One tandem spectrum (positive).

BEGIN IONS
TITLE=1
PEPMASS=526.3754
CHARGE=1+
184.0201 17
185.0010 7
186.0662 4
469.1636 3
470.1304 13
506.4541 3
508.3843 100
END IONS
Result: Tentative composition C26H55NO7P+. What was isolated is the M+2 isotope of that ion. It comes off at 22.5 min.

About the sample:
Species: Mus musculus
Acquired on: LTQ Orbitrap Velos
Time: 6 days
Material: brain cortex
Extract: MPLEx chloroform/methanol, lipid phase
Strain: C57BL/6J
Method: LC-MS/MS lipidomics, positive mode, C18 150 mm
Treatment: West Nile virus E218A mutant
Title: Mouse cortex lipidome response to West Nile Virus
